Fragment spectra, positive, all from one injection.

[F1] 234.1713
LARGE [above 50% of base peak]: 137.0823 [C6H9N4+ (C6H11N lost)], 161.0822 [C8H9N4+ (C4H11N lost)]
MEDIUM [10-50%]: 57.0706 [C4H9+], 95.0610 [C5H7N2+], 178.1088 [C8H12N5+ (C4H8 lost)], 211.0272, 227.0226, 234.1698 [C12H20N5+ (precursor)]
SMALL [below 10%]: 68.0500 [C4H6N+], 96.0556 [C4H6N3+], 120.0556 [C6H6N3+], 179.0923, 193.1450 [C10H17N4+ (C2H3N lost)], 221.0332
Call: C12H20N5+; most likely C12H19N5 as [M+H]+. No structure assigned. Estimated probability 0.75. RT 14.9 min.

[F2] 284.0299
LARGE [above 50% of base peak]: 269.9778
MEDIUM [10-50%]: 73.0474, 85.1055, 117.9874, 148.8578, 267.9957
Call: Likely inorganic or metal-containing ion. This scan alone may not settle the call. Estimated probability 0.77. RT 14.8 min.

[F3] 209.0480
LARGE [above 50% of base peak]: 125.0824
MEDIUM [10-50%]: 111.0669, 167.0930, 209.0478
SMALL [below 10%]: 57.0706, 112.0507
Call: Fragments with one fitting formula: 111.0669 C4H7N4+. RT 14.8 min.

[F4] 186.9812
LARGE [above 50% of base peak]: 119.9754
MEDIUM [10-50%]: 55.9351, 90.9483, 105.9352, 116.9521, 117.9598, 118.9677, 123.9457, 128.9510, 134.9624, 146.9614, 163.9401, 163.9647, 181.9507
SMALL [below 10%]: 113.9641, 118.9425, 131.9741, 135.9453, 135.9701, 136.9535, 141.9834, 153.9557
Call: Likely inorganic or metal-containing ion. Estimated probability 0.80. RT 14.8 min.

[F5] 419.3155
LARGE [above 50% of base peak]: 71.0862 [C5H11+], 149.0235 [C8H5O3+]
MEDIUM [10-50%]: 57.0707 [C4H9+], 85.1017 [C6H13+], 218.2615
Call: [M+H]+ of C26H42O4; a weak lead is Maxacalcitol, C=C1C(=CC=C2CCCC3(C)C2CCC3C(C)OCCC(C)(C)O)CC(O)CC1O or something close to it. Class: Benzene and substituted derivatives. Estimated probability 0.53. RT 14.8 min.
Chance of each structure for C26H42O4 [M+H]+: Maxacalcitol, C=C1C(=CC=C2CCCC3(C)C2CCC3C(C)OCCC(C)(C)O)CC(O)CC1O: 0.43; Diisononyl phthalate, CC(C)CCCCCCOC(=O)c1ccccc1C(=O)OCCCCCCC(C)C: 0.14; other: 0.43

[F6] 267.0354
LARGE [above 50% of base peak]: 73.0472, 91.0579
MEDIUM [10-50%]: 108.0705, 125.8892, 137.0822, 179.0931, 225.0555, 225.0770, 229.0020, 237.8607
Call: Probably not a sample metabolite as such: magnesium adduct ion, MgC10H11O7+. Estimated probability 0.97. RT 14.8 min.

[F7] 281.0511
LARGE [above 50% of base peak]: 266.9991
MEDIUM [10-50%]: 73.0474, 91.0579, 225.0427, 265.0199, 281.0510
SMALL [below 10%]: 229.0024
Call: Likely siloxane background ion. Estimated probability 0.95. RT 14.8 min.

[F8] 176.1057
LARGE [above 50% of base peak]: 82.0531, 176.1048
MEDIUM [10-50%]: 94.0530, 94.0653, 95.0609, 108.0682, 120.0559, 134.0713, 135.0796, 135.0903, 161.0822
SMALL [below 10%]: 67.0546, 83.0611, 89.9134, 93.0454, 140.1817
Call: Fragments with one fitting formula: 161.0822 C8H9N4+, 134.0713 C7H8N3+, 120.0559 C6H6N3+, 94.0653 C6H8N+, 67.0546 C5H7+. RT 14.9 min.

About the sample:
Source given for the study: environmental samples
Acquired on: Q Exactive
Material: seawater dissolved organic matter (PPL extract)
Method: LC-MS/MS positive mode, Q Exactive
Setting: shipboard incubation experiment
Data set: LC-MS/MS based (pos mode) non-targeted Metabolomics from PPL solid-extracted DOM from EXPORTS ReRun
Keywords: dom, EXPORTS, Marine Metabolomics
Repository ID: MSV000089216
